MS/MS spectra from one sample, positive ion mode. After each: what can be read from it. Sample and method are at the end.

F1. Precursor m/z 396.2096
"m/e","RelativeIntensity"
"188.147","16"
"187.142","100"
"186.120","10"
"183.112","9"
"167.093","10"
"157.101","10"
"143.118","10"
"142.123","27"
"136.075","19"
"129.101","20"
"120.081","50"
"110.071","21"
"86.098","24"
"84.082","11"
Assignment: Best ion formula, uncertain: C19H30N3O6+. This scan alone may not settle the call. RT = 180 s

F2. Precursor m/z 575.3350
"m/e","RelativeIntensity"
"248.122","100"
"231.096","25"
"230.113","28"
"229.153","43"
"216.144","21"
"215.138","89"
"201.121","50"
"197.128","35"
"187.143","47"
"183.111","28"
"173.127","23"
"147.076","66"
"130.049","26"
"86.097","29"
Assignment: Fragments with one fitting formula: 147.076 C5H11N2O3+, 130.049 C5H8NO3+. RT = 181 s

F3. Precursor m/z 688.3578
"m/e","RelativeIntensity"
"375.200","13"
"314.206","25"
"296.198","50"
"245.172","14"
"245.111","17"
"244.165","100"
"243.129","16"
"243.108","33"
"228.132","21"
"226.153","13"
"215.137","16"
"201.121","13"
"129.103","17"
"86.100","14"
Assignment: Fragments with one fitting formula: 129.103 C6H13N2O+. RT = 181 s

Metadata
Species: Mus musculus
Acquired on: maXis 4G
Treatment: glycocholic acid gavage
Material: duodenum
Extract: methanol-water (7:3)
Dataset: Bile acids gavage experiment
Keywords: bile acids, mice
Accession: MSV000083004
